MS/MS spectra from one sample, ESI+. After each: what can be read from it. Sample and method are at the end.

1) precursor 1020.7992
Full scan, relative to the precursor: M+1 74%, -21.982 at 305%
• 79.0547 [44] "C6H7+"
• 81.0701 [66] "C6H9+"
• 91.0545 [92] "C7H7+"
• 91.9519 [100]
• 93.0703 [81] "C7H9+"
• 95.0861 [51] "C7H11+"
• 105.0704 [39] "C8H9+"
• 117.0705 [29] "C9H9+"
• 119.0861 [85] "C9H11+"
• 121.1018 [47] "C9H13+"
• 131.0859 [51] "C10H11+"
• 133.1013 [56] "C10H13+"
• 145.1024 [33] "C11H13+"
• 157.1021 [24] "C12H13+"
• 203.1804 [37] "C15H23+"
• 387.2891 [33] "C25H39O3+"
• 755.5657 [24] "C50H75O5+"
• 905.3004 [24]
ID: Tentative composition C67H106NO6+. Confidence 0.86. Observed at 19.8 min. Energy setting: 27.5.

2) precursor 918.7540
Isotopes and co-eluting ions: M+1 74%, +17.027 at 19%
• 67.0546 [58] "C5H7+"
• 69.0704 [30] "C5H9+"
• 79.0544 [36] "C6H7+"
• 81.0703 [97] "C6H9+"
• 83.0859 [51] "C6H11+"
• 91.0546 [35] "C7H7+"
• 91.9523 [79]
• 93.0702 [47] "C7H9+"
• 95.0860 [100] "C7H11+"
• 105.0704 [52] "C8H9+"
• 107.0863 [30] "C8H11+"
• 109.1017 [42] "C8H13+"
• 117.0701 [30] "C9H9+"
• 119.0863 [47] "C9H11+"
• 121.1017 [64] "C9H13+"
• 123.1175 [43] "C9H15+"
• 573.4871 [43] "C37H65O4+"
• 850.6952 [66] "C54H92NO6+"
ID: Tentative composition C59H100NO6+. Confidence 0.83. Observed at 19.8 min. Energy setting: 27.5.

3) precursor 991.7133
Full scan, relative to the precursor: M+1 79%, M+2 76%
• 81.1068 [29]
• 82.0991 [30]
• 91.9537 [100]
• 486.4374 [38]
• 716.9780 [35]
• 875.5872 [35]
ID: Tentative composition C63H100KO6+. Another ion of the same compound would help confirm this. Some main peaks are unassigned, so the spectrum may be mixed. Observed at 19.8 min. Energy setting: 27.5.

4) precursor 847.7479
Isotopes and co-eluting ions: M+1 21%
• 67.0546 [60] "C5H7+"
• 69.0702 [31] "C5H9+"
• 71.0858 [22] "C5H11+"
• 81.0702 [87] "C6H9+"
• 83.0858 [28] "C6H11+"
• 91.9499 [31]
• 95.0859 [94] "C7H11+"
• 96.0893 [32]
• 97.1018 [22] "C7H13+"
• 109.1018 [57] "C8H13+"
• 123.1169 [33] "C9H15+"
• 135.1175 [24] "C10H15+"
• 547.4685 [22] "C30H63N2O6+"
• 548.4767 [73]
• 549.4819 [100]
• 550.4832 [79] "C34H64NO4+"
• 601.5110 [44] "C38H67NO4+•"
• 602.5133 [36] "C38H68NO4+"
ID: Tentative composition C52H99N2O6+. Another ion of the same compound would help confirm this. Confidence 0.78. Observed at 19.8 min. Energy setting: 27.5.

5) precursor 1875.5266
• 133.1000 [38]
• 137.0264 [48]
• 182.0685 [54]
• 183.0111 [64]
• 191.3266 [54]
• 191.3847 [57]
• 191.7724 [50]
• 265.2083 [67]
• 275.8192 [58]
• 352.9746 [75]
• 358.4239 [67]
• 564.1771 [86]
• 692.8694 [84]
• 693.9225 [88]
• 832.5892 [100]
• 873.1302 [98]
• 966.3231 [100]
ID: Tentative composition C122H204NO12+. Another ion of the same compound would help confirm this. Some main peaks are unassigned, so the spectrum may be mixed. Observed at 19.8 min. Energy setting: 27.5.

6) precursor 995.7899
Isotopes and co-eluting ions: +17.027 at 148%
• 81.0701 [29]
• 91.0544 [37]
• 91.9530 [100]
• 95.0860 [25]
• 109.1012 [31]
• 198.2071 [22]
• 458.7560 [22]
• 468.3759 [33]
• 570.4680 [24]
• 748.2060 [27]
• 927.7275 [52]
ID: Tentative composition C65H104NO6+. What was isolated is the M+1 isotope of that ion. Confidence 0.64. Observed at 19.8 min. Energy setting: 27.5.

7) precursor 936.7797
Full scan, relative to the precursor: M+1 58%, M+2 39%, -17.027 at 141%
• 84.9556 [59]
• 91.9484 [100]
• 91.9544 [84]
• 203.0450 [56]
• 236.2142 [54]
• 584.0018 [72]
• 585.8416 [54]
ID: Tentative composition C60H104NO6+. What was isolated is the M+2 isotope of that ion. Observed at 19.8 min. Energy setting: 27.5.

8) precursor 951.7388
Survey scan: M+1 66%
• 67.0546 [5] "C5H7+"
• 81.0703 [8] "C6H9+"
• 91.0549 [3] "C7H7+"
• 91.9526 [5]
• 93.0704 [4] "C7H9+"
• 95.0860 [7] "C7H11+"
• 109.1020 [4] "C8H13+"
• 119.0862 [4] "C9H11+"
• 121.1018 [3] "C9H13+"
• 133.1021 [3] "C10H13+"
• 337.2743 [6]
• 623.5074 [5]
• 625.5197 [8]
• 645.4878 [14]
• 647.5031 [19]
• 649.5256 [4] "C43H69O4+"
• 671.5026 [15]
• 951.7439 [100] "precursor"
ID: Tentative composition C61H100NaO6+. Observed at 19.8 min. Energy setting: 27.5.

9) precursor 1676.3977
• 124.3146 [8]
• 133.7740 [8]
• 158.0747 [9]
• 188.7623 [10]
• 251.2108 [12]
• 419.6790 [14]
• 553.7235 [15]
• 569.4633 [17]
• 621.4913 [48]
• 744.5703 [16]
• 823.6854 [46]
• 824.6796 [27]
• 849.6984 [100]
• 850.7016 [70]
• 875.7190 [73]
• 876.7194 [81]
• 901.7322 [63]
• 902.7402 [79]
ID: Composition C106H188NaO12+; not identified further. Another ion of the same compound would help confirm this. Some main peaks are unassigned, so the spectrum may be mixed. Observed at 19.9 min. Energy setting: 27.5.

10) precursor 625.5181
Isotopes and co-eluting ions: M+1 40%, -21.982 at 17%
• 57.0703 [21] "C4H9+"
• 67.0546 [65] "C5H7+"
• 69.0703 [37] "C5H9+"
• 79.0545 [38] "C6H7+"
• 81.0702 [70] "C6H9+"
• 83.0859 [28] "C6H11+"
• 91.0547 [37] "C7H7+"
• 91.9527 [100]
• 93.0704 [52] "C7H9+"
• 95.0860 [76] "C7H11+"
• 107.0855 [22] "C8H11+"
• 109.1015 [41] "C8H13+"
• 119.0861 [27] "C9H11+"
• 121.1016 [43] "C9H13+"
• 123.1174 [26] "C9H15+"
• 133.1020 [25] "C10H13+"
• 135.1175 [27] "C10H15+"
• 339.2897 [21] "C21H39O3+"
ID: Composition C41H69O4+; not identified further. Confidence 0.99. Observed at 19.9 min. Energy setting: 27.5.

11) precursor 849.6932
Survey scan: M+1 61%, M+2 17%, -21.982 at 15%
• 67.0547 [6] "C5H7+"
• 69.0703 [5] "C5H9+"
• 81.0703 [8] "C6H9+"
• 83.0860 [3] "C6H11+"
• 91.9499 [10]
• 91.9554 [5]
• 95.0861 [9] "C7H11+"
• 109.1018 [4] "C8H13+"
• 123.1174 [5] "C9H15+"
• 547.4757 [18] "C35H63O4+"
• 569.4579 [19]
• 571.4767 [6] "C37H63O4+"
• 575.5068 [3]
• 593.4554 [6] "C37H62NaO4+"
• 595.4791 [4]
• 599.5054 [6]
• 621.4886 [9] "C39H66NaO4+"
• 849.6973 [100] "precursor"
ID: Tentative composition C53H94NaO6+. Observed at 19.9 min. Energy setting: 27.5.

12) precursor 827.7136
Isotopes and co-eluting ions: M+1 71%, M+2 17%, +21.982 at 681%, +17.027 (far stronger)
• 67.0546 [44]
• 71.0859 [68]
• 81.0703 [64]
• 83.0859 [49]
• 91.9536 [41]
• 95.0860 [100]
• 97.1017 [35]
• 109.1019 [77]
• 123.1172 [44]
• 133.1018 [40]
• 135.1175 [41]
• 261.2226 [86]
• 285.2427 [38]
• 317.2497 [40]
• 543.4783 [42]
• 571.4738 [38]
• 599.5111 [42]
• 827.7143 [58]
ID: By mass alone: 135.1175 C10H15+, 133.1018 C10H13+, 123.1172 C9H15+, 109.1019 C8H13+, 97.1017 C7H13+, 95.0860 C7H11+, 83.0859 C6H11+, 81.0703 C6H9+, 71.0859 C5H11+, 67.0546 C5H7+. Formula: undetermined. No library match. Observed at 19.9 min. Energy setting: 27.5.

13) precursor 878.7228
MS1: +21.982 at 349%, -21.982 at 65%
• 67.0547 [22] "C5H7+"
• 69.0701 [14] "C5H9+"
• 81.0701 [24] "C6H9+"
• 81.9699 [9]
• 91.9529 [43]
• 93.0701 [10] "C7H9+"
• 95.0862 [29] "C7H11+"
• 98.1047 [10]
• 109.1017 [24] "C8H13+"
• 121.1019 [14] "C9H13+"
• 123.1177 [16] "C9H15+"
• 137.1612 [11]
• 190.1672 [11]
• 862.4797 [13]
• 878.7252 [100] "precursor"
ID: Tentative composition C54H97NNaO6+. Another ion of the same compound would help confirm this. Confidence 0.66. Observed at 19.9 min. Energy setting: 27.5.

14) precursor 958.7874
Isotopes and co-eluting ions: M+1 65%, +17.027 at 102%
• 67.0546 [37] "C5H7+"
• 79.0544 [41] "C6H7+"
• 81.0703 [100] "C6H9+"
• 91.0546 [53] "C7H7+"
• 91.9494 [87]
• 91.9553 [54]
• 93.0706 [54] "C7H9+"
• 95.0861 [71] "C7H11+"
• 99.0808 [29] "C6H11O+"
• 105.0706 [33] "C8H9+"
• 109.1018 [54] "C8H13+"
• 116.8427 [31]
• 117.0705 [38] "C9H9+"
• 119.0859 [63] "C9H11+"
• 121.1014 [60] "C9H13+"
• 131.0856 [50] "C10H11+"
• 228.2088 [31]
• 673.5111 [34] "C44H67NO4+•"
ID: Tentative composition C62H104NO6+. Confidence 0.77. Observed at 19.9 min. Energy setting: 27.5.

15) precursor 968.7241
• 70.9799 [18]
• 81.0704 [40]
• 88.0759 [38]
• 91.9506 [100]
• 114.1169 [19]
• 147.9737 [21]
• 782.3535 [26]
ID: By mass alone: 88.0759 C4H10NO+, 81.0704 C6H9+. Formula: undetermined. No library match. Observed at 19.9 min. Energy setting: 27.5.

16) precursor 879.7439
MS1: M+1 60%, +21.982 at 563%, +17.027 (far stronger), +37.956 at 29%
• 67.0546 [56] "C5H7+"
• 69.0702 [29] "C5H9+"
• 81.0702 [86] "C6H9+"
• 83.0858 [33] "C6H11+"
• 93.0703 [28] "C7H9+"
• 95.0859 [87] "C7H11+"
• 97.1017 [27] "C7H13+"
• 109.1016 [48] "C8H13+"
• 121.1017 [36] "C9H13+"
• 123.1175 [33] "C9H15+"
• 135.1173 [35] "C10H15+"
• 149.1330 [24] "C11H17+"
• 261.2219 [28] "C18H29O+"
• 337.2748 [28] "C21H37O3+"
• 525.4671 [23] "C36H61O2+"
• 543.4800 [34] "C36H63O3+"
• 599.5056 [100] "C39H67O4+"
• 879.7477 [55] "precursor"
ID: Tentative composition C57H99O6+. Observed at 19.9 min. Energy setting: 27.5.

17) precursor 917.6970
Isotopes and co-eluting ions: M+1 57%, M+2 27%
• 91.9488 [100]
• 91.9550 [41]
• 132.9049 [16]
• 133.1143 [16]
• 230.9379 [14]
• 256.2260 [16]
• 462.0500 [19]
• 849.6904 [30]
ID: Tentative composition C57H98KO6+. Another ion of the same compound would help confirm this. Some main peaks are unassigned, so the spectrum may be mixed. Observed at 19.9 min. Energy setting: 27.5.

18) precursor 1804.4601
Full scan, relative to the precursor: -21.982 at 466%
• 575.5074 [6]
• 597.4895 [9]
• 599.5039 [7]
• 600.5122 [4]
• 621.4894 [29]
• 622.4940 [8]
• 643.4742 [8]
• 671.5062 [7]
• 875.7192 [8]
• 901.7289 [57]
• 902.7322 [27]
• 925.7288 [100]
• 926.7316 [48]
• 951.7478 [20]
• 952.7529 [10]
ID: Tentative composition C116H196NaO12+. Another ion of the same compound would help confirm this. Some main peaks are unassigned, so the spectrum may be mixed. Observed at 19.9 min. Energy setting: 27.5.

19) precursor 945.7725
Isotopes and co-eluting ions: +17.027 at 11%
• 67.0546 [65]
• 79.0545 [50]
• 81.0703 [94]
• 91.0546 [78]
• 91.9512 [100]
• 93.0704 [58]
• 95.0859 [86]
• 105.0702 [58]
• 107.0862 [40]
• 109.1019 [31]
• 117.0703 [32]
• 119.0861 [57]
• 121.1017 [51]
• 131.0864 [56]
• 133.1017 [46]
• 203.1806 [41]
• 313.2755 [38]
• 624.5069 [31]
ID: Tentative composition C61H102NO6+. What was isolated is the M+1 isotope of that ion. Confidence 0.87. Observed at 19.9 min. Energy setting: 27.5.

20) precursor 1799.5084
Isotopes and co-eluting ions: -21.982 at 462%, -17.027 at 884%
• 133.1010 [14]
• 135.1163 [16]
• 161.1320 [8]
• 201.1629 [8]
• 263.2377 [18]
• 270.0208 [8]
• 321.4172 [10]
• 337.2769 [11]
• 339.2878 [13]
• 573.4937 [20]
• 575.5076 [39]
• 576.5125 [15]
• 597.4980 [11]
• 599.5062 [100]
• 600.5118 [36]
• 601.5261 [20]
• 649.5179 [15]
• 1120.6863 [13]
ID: Composition C116H200NO12+; not identified further. Another ion of the same compound would help confirm this. Some main peaks are unassigned, so the spectrum may be mixed. Observed at 19.9 min. Energy setting: 27.5.

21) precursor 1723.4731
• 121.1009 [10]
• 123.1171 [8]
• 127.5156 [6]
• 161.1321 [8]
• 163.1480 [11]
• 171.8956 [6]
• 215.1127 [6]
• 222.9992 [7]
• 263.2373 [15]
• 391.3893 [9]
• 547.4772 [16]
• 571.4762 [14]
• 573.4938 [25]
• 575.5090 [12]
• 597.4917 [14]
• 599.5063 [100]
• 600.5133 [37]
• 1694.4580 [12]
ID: Composition C110H196NO12+; not identified further. Another ion of the same compound would help confirm this. Some main peaks are unassigned, so the spectrum may be mixed. Observed at 19.9 min. Energy setting: 27.5.

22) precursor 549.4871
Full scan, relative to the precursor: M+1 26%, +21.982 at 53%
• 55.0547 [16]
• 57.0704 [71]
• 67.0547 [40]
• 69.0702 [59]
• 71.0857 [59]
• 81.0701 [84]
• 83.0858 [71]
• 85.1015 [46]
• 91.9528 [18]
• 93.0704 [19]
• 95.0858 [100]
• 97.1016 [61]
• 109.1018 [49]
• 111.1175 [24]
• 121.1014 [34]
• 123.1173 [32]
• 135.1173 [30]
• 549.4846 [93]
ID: Ranked ion formulas (unconfirmed): C35H65O4+ 0.79. If C35H65O4+: assigned ions: 135.1173 C10H15+, 123.1173 C9H15+, 121.1014 C9H13+, 111.1175 C8H15+, 109.1018 C8H13+, 97.1016 C7H13+, 95.0858 C7H11+, 93.0704 C7H9+, 85.1015 C6H13+, 83.0858 C6H11+, 81.0701 C6H9+, 71.0857 C5H11+, 69.0702 C5H9+, 67.0547 C5H7+, 57.0704 C4H9+, 55.0547 C4H7+. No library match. Observed at 20.0 min. Energy setting: 27.5.

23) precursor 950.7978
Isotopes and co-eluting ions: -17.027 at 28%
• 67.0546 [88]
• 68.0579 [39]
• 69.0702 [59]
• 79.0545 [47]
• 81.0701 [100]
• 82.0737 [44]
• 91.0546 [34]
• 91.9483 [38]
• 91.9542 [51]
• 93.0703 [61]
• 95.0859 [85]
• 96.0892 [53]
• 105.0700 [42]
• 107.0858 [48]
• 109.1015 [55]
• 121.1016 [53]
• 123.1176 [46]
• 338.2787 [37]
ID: By mass alone: 123.1176 C9H15+, 121.1016 C9H13+, 109.1015 C8H13+, 107.0858 C8H11+, 105.0700 C8H9+, 95.0859 C7H11+, 93.0703 C7H9+, 91.0546 C7H7+, 81.0701 C6H9+, 79.0545 C6H7+, 69.0702 C5H9+, 67.0546 C5H7+. Often a marker: 91.0546 (benzyl or tropylium); isomers are possible. Formula: undetermined. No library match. Observed at 20.0 min. Energy setting: 27.5.

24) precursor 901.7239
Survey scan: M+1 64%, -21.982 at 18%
• 67.0547 [5] "C5H7+"
• 69.0703 [2] "C5H9+"
• 81.0701 [9] "C6H9+"
• 83.0858 [2] "C6H11+"
• 91.9483 [3]
• 91.9542 [3]
• 93.0705 [2] "C7H9+"
• 95.0857 [8] "C7H11+"
• 109.1019 [5] "C8H13+"
• 123.1176 [3] "C9H15+"
• 263.2386 [4] "C18H31O+"
• 303.2328 [3] "C20H31O2+"
• 599.5054 [24]
• 601.5239 [4] "C39H69O4+"
• 619.4737 [4]
• 621.4880 [37]
• 623.5052 [4]
• 901.7294 [100] "precursor"
ID: Tentative composition C57H98NaO6+. Observed at 20.0 min. Energy setting: 27.5.

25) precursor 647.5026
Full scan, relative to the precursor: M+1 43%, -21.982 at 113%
• 67.0546 [83] "C5H7+"
• 69.0702 [29] "C5H9+"
• 79.0546 [40] "C6H7+"
• 81.0702 [100] "C6H9+"
• 83.0860 [23] "C6H11+"
• 91.0545 [65] "C7H7+"
• 93.0702 [51] "C7H9+"
• 95.0860 [81] "C7H11+"
• 105.0703 [39] "C8H9+"
• 107.0859 [34] "C8H11+"
• 109.1016 [33] "C8H13+"
• 117.0706 [21] "C9H9+"
• 119.0860 [41] "C9H11+"
• 121.1017 [31] "C9H13+"
• 131.0860 [29] "C10H11+"
• 133.1017 [38] "C10H13+"
• 147.1175 [22] "C11H15+"
• 647.5081 [23] "precursor"
ID: Likely formula C43H68O5 ([M+H-H2O]+, ion C43H67O4+). Confidence 0.88. Observed at 20.0 min. Energy setting: 27.5.

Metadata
Mass spectrometer: Thermo Q Exactive Orbitrap
Study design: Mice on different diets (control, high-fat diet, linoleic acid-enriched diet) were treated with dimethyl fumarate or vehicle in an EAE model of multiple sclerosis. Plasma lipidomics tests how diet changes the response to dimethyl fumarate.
Run type: pooled QC
Sample: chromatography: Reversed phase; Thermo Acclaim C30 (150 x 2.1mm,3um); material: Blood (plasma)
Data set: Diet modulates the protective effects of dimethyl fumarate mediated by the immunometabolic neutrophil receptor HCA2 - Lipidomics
